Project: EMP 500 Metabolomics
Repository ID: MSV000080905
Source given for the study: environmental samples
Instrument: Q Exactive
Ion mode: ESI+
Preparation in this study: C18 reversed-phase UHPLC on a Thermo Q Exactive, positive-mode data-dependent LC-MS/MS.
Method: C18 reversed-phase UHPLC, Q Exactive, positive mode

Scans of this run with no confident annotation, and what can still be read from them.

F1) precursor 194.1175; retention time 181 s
{194.1176, 100} = C11H16NO2+ precursor,
{135.0441, 53} = C8H7O2+ loss of C3H9N,
{58.0656, 20} = C3H8N+,
{89.0597, 8},
{107.0492, 3} = C7H7O+ loss of C4H9NO,
{136.0473, 2},
{133.0857, 1},
{87.0440, 1},
{170.9729, 1},
{111.9683, 1}
Assignment: C11H16NO2+; most likely C11H16NO2 as [M]+. No structure assigned.
Structure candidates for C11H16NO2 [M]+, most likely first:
- 57% (4-carboxyphenyl)methyl-trimethylazanium, C[N+](C)(C)Cc1ccc(C(=O)O)cc1
- 6% (3-carboxyphenyl)methyl-trimethylazanium, C[N+](C)(C)Cc1cccc(C(=O)O)c1
- 37% something else

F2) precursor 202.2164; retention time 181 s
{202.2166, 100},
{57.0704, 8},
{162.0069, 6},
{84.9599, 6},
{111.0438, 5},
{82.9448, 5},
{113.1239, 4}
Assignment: Tentative composition C12H28NO+.

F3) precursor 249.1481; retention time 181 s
{137.0598, 100} = C8H9O2+,
{81.0700, 14} = C6H9+,
{162.0424, 12},
{249.1494, 11} = C15H21O3+ precursor,
{107.0855, 10} = C8H11+,
{111.0440, 6} = C6H7O2+,
{203.1426, 5} = C14H19O+ loss of CH2O2,
{124.0873, 5},
{161.0961, 4} = C11H13O+ loss of C4H8O2,
{185.1328, 4} = C14H17+ loss of CH2O2 + H2O,
{221.0446, 4},
{109.0648, 4},
{213.1285, 4},
{79.0545, 4},
{87.0441, 4},
{125.0597, 3},
{55.0546, 3},
{175.1477, 3},
{119.0858, 3},
{91.0537, 3},
{122.0334, 2}
Assignment: C15H21O3+; most likely C15H20O3 as [M+H]+. No structure assigned.

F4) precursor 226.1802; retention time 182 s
{226.1802, 100} = C13H24NO2+ precursor,
{180.1749, 75} = C12H22N+ loss of CH2O2,
{162.0069, 55},
{84.9597, 34},
{81.0700, 32} = C6H9+,
{163.1479, 29} = C12H19+ loss of CH5NO2,
{83.0856, 28} = C6H11+,
{95.0855, 25} = C7H11+,
{107.0860, 19} = C8H11+,
{143.9975, 17},
{97.1016, 16} = C7H13+,
{93.0704, 15} = C7H9+,
{121.1016, 14} = C9H13+,
{55.0549, 12} = C4H7+,
{57.0706, 11} = C4H9+,
{198.1867, 11},
{181.1597, 11} = C12H21O+ loss of CH3NO,
{117.9801, 10},
{173.1333, 9} = C13H17+ loss of 2 H2O + NH3,
{85.0649, 6} = C5H9O+,
{111.0810, 6} = C7H11O+,
{161.9703, 6},
{69.0704, 6} = C5H9+,
{109.1015, 5} = C8H13+,
{184.0251, 5},
{208.1705, 5} = C13H22NO+ loss of H2O,
{100.0758, 4} = C5H10NO+,
{149.1322, 4} = C11H17+ loss of C2H7NO2,
{181.1776, 4},
{163.0033, 4},
{131.0862, 4} = C10H11+ loss of C3H13NO2,
{124.1124, 4} = C8H14N+,
{125.0963, 4} = C8H13O+,
{97.0652, 4} = C6H9O+,
{190.1597, 4} = C13H20N+ loss of 2 H2O,
{102.9708, 4}
Assignment: Tentative composition C13H24NO2+.

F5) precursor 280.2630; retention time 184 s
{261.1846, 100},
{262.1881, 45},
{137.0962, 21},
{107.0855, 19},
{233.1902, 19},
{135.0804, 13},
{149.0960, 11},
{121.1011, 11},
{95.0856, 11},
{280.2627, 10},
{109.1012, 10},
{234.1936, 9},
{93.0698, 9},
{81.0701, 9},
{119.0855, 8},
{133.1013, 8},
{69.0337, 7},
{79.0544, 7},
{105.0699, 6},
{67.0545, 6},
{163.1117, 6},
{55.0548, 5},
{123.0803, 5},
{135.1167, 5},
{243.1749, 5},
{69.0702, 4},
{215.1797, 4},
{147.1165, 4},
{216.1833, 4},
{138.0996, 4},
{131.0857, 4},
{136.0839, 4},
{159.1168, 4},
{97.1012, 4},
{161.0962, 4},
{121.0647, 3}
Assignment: Tentative composition C18H34NO+. Some main peaks are unassigned, so the spectrum may be mixed.

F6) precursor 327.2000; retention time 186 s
{89.0597, 100} = C4H9O2+,
{133.0860, 64} = C6H13O3+,
{283.1749, 20} = C12H27O7+ loss of C2H4O,
{177.1119, 10} = C8H17O4+,
{73.0286, 10} = C3H5O2+,
{87.0441, 5} = C4H7O2+,
{113.0026, 5},
{176.1256, 4},
{95.0861, 4} = C7H11+
Assignment: [M+H]+ of C14H30O8, probably heptaethylene glycol, OCCOCCOCCOCCOCCOCCOCCO. Likely class: Organooxygen compounds.
Structure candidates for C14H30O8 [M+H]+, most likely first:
- 74% heptaethylene glycol, OCCOCCOCCOCCOCCOCCOCCO
- 26% something else

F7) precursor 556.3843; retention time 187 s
{538.3737, 100} = C30H52NO7+ loss of H2O,
{556.3843, 59} = C30H54NO8+ precursor,
{236.1497, 15} = C10H22NO5+,
{539.3781, 14},
{303.2316, 14} = C20H31O2+,
{144.1021, 11} = C7H14NO2+,
{58.0655, 11} = C3H8N+,
{100.1121, 11} = C6H14N+,
{275.2357, 10} = C19H31O+,
{60.0811, 4},
{109.1010, 2},
{89.0596, 2},
{162.1124, 2},
{55.0184, 1},
{121.1010, 1},
{234.8969, 1},
{135.1168, 1},
{163.1122, 1},
{107.0852, 1},
{69.0702, 1}
Assignment: Tentative composition C30H54NO8+.

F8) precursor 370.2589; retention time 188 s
{289.2148, 100} = C19H29O2+ loss of CH7NO3,
{306.2421, 60} = C19H32NO2+ loss of CH2O2 + H2O,
{290.2195, 53},
{131.0861, 45} = C10H11+,
{91.0546, 40} = C7H7+,
{117.0702, 38} = C9H9+,
{307.2468, 36},
{89.0600, 34},
{81.0703, 32} = C6H9+,
{133.1014, 27} = C10H13+,
{67.0548, 18} = C5H7+,
{105.0700, 16} = C8H9+,
{201.1275, 16} = C14H17O+,
{159.1174, 15} = C12H15+,
{119.0858, 15} = C9H11+,
{107.0857, 14} = C8H11+,
{133.0860, 13},
{135.0803, 13} = C9H11O+,
{95.0857, 12} = C7H11+,
{299.2009, 11} = C20H27O2+ loss of H9NO3,
{329.1440, 11},
{69.0705, 11} = C5H9+,
{143.0857, 11} = C11H11+,
{93.0705, 10} = C7H9+,
{79.0545, 10} = C6H7+,
{173.1328, 10} = C13H17+,
{109.1018, 10} = C8H13+,
{183.1167, 10} = C14H15+,
{123.0804, 9} = C8H11O+,
{141.0694, 9} = C11H9+,
{314.3463, 8},
{144.0526, 8},
{145.1012, 8} = C11H13+,
{129.0703, 8} = C10H9+,
{83.0859, 8} = C6H11+,
{121.0654, 8} = C8H9O+
Assignment: Tentative composition C20H36NO5+.

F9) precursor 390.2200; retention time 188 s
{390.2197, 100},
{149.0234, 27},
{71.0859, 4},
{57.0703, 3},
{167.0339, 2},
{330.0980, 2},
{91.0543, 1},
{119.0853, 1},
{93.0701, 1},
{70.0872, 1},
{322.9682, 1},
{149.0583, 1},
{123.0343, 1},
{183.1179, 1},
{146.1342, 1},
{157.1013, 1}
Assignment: By mass alone: 119.0853 C9H11+, 91.0543 C7H7+, 71.0859 C5H11+, 57.0703 C4H9+. Formula: undetermined. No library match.

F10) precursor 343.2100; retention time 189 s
{85.0285, 100} = C4H5O2+,
{89.0598, 39} = C4H9O2+,
{141.0545, 33} = C7H9O3+,
{133.0857, 25} = C6H13O3+,
{55.0184, 9} = C3H3O+,
{87.0441, 7} = C4H7O2+,
{103.0391, 5} = C4H7O3+,
{107.0858, 5} = C8H11+,
{119.0853, 5} = C9H11+,
{57.0339, 4},
{67.0546, 4}
Assignment: Tentative composition C18H31O6+. Another ion of the same compound would help confirm this.

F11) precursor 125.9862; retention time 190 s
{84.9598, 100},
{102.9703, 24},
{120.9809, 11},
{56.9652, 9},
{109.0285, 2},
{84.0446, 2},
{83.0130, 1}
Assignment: Probably not a sample metabolite as such: calcium adduct ion, CaC3H4NO2+.

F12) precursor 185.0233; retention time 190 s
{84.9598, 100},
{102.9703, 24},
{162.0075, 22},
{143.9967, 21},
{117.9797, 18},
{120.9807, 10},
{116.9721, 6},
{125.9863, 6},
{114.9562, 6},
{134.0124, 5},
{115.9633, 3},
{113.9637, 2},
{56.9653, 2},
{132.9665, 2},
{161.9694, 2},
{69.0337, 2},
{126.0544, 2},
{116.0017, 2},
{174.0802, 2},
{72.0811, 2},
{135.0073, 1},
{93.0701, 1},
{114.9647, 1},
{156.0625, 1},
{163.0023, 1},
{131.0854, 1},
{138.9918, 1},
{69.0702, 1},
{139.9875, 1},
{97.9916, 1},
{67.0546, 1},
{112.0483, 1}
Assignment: Probably not a sample metabolite as such: calcium adduct ion, CaC5H9N2O3+.

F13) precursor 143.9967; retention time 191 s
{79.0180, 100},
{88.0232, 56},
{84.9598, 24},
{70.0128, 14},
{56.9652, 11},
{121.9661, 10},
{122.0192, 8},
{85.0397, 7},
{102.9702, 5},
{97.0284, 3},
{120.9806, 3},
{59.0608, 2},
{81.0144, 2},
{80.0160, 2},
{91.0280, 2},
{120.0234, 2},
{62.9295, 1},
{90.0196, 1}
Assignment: By mass alone: 79.0180 C5H3O+. Formula: undetermined. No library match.

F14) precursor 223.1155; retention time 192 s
{163.0577, 100} = C10H11S+ loss of C3H8O,
{177.0732, 57} = C11H13S+ loss of C2H6O,
{223.1152, 53} = C13H19OS+ precursor,
{172.1246, 41} = C13H16+•,
{149.0235, 35},
{73.0287, 17},
{155.9747, 16},
{151.0578, 15} = C9H11S+ loss of C4H8O,
{205.1045, 15} = C13H17S+ loss of H2O,
{200.9724, 12},
{113.9637, 12},
{159.9692, 10},
{176.0660, 10} = C11H12S+•,
{89.0595, 9},
{141.9586, 7},
{177.9568, 6},
{157.1014, 6} = C12H13+ loss of CH6OS,
{156.9829, 5},
{181.1218, 5},
{162.0502, 5},
{148.0342, 5},
{73.0652, 2},
{131.9745, 2},
{171.1170, 2},
{139.0392, 2},
{178.0776, 2},
{107.0857, 2},
{164.0612, 2},
{182.1254, 2},
{174.9935, 1},
{114.9485, 1},
{109.1007, 1},
{81.0703, 1},
{132.9602, 1},
{66.0630, 1}
Assignment: C13H19OS+; most likely C13H18OS as [M+H]+. No structure assigned. A better scan would help confirm this.

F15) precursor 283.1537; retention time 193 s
{125.0961, 100} = C8H13O+,
{223.1331, 68} = C13H19O3+ loss of C2H4O2,
{107.0855, 42} = C8H11+,
{181.1224, 37} = C11H17O2+,
{149.0598, 26} = C9H9O2+,
{141.0546, 26} = C7H9O3+,
{85.0285, 23} = C4H5O2+,
{205.1225, 22} = C13H17O2+ loss of C2H6O3,
{89.0598, 21} = C4H9O2+,
{83.0856, 20} = C6H11+,
{139.0755, 15} = C8H11O2+,
{145.1010, 11} = C11H13+,
{139.1117, 9} = C9H15O+,
{133.0860, 8} = C6H13O3+,
{187.1116, 8} = C13H15O+ loss of C2H8O4,
{83.0493, 6} = C5H7O+,
{165.0910, 5} = C10H13O2+,
{126.0995, 5},
{224.1366, 4},
{121.1012, 4} = C9H13+,
{73.0288, 3},
{99.0441, 3},
{177.1122, 3},
{239.1489, 2},
{97.0286, 2},
{81.0701, 1},
{182.1259, 1},
{87.0442, 1},
{167.0704, 1},
{163.1122, 1},
{95.0856, 1},
{283.1536, 1} = C15H23O5+ precursor,
{123.0805, 1}
Assignment: C15H23O5+; most likely C15H22O5 as [M+H]+. No structure assigned.

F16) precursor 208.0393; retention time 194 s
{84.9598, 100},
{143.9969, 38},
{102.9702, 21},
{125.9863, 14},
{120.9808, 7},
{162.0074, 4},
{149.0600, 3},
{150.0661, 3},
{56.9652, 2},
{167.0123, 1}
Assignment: Probably not a sample metabolite as such: calcium adduct ion, CaC7H10N3O2+.
